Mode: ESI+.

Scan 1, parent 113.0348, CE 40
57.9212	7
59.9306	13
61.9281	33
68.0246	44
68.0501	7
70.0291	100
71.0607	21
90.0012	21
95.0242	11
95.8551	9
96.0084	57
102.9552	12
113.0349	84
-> Assigned ions: 96.0084 C4H2NO2+, 95.0242 C4H3N2O+, 70.0291 C3H4NO+. Tentatively Uracil, O=c1cc[nH]c(=O)[nH]1 (C4H4N2O2, [M+H]+). Observed at 15.9 min.
Chance of each structure for C4H4N2O2 [M+H]+: Uracil, O=c1cc[nH]c(=O)[nH]1 (0.51) | 4-iminooxazin-3-one, N=c1cco[nH]c1=O (0.06) | other (0.43)

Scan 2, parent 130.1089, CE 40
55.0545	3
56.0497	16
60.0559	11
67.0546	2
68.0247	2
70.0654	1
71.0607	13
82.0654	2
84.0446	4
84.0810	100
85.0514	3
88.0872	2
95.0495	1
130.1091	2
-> Likely formula C4H11N5 ([M+H]+, ion C4H12N5+). Much of the strong signal is not assigned to this ion. The spectrum may be mixed. Observed at 15.9 min.

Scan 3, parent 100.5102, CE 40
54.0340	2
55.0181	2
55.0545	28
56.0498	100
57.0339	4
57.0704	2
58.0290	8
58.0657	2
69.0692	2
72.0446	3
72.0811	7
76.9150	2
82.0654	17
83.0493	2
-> No annotation. The spectrum may be mixed. Observed at 15.9 min.

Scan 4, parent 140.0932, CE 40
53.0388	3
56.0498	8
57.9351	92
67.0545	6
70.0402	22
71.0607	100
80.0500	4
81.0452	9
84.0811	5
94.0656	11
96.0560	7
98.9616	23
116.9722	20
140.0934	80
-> Peaks explained: 96.0560 C4H6N3+, 81.0452 C4H5N2+, 71.0607 C3H7N2+, 56.0498 C3H6N+. Likely formula C5H9N5 ([M+H]+, ion C5H10N5+). The spectrum may be mixed. Observed at 15.9 min.

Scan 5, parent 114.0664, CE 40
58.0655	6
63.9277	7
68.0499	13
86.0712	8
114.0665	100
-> Assigned ions: 86.0712 C3H8N3+, 58.0655 C3H8N+. Likely formula C4H7N3O ([M+H]+, ion C4H8N3O+). Observed at 16.0 min.

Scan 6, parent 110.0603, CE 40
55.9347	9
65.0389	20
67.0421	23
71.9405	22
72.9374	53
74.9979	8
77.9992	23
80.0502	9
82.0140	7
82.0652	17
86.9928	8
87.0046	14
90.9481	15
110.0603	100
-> Best ion formula, uncertain: C6H8NO+. Observed at 16.0 min.

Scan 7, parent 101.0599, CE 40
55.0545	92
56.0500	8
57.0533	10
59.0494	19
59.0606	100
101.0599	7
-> Likely formula C5H8O2 ([M+H]+, ion C5H9O2+). Observed at 16.0 min.
Chance of each structure for C5H8O2 [M+H]+: 5-valerolactone, O=C1CCCCO1 (0.16) | 3,3-Dimethylacrylic acid, CC(C)=CC(=O)O (0.06) | 4-pentenoic acid, C=CCCC(=O)O (0.05) | Tiglic acid, CC=C(C)C(=O)O (0.05) | Gamma-Valerolactone, CC1CCC(=O)O1 (0.03) | other (0.65)

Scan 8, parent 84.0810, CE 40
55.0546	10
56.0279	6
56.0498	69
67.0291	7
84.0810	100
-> Likely formula C5H9N ([M+H]+, ion C5H10N+). Observed at 16.0 min.
Chance of each structure for C5H9N [M+H]+: Pentanenitrile, CCCCC#N (0.08) | 2-Methylbutyronitrile, CCC(C)C#N (0.05) | 2-ethyl-3-methyl-2H-azirine, CCC1N=C1C (0.04) | other (0.83)

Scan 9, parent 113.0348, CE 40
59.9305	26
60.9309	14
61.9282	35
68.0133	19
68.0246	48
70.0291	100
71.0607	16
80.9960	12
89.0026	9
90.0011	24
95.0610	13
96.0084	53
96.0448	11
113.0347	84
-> Tentatively Uracil, O=c1cc[nH]c(=O)[nH]1 (C4H4N2O2, [M+H]+). Observed at 16.1 min.

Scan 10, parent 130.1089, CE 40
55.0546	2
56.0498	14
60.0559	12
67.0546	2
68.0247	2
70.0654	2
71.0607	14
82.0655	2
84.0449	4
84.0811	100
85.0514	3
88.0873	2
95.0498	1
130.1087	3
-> Likely formula C4H11N5 ([M+H]+, ion C4H12N5+). Much of the strong signal is not assigned to this ion. The spectrum may be mixed. Observed at 16.1 min.

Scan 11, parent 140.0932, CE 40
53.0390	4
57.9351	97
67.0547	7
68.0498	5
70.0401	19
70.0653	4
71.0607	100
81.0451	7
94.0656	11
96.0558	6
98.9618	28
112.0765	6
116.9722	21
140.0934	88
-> Main product ions: 96.0558 C4H6N3+, 81.0451 C4H5N2+, 71.0607 C3H7N2+. Likely formula C5H9N5 ([M+H]+, ion C5H10N5+). The spectrum may be mixed. Observed at 16.1 min.

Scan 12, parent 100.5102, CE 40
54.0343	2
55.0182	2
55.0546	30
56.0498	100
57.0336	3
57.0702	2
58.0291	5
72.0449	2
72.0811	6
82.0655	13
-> No annotation. The spectrum may be mixed. Observed at 16.1 min.

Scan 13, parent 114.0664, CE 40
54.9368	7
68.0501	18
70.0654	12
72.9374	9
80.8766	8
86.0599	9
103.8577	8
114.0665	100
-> Likely formula C4H7N3O ([M+H]+, ion C4H8N3O+). Observed at 16.1 min.

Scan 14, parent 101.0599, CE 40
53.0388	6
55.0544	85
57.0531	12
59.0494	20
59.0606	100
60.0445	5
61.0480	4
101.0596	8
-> Likely formula C5H8O2 ([M+H]+, ion C5H9O2+). Observed at 16.1 min.

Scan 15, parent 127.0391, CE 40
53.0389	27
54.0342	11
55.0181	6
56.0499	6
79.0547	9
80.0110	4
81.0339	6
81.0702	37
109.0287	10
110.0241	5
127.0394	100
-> The ion is C6H7O3+. Observed at 16.2 min.

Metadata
Species: Homo sapiens
Instrument: Thermo Fusion Tribrid Orbitrap
This injection: extract: 80% methanol with 0.1% formic acid; material: feces; treatment: defined diet; chromatography: Reversed phase; BEH C18 column (2.1 × 100 mm, 1.7 µm particle size; )
Study: Global profiling for human feces
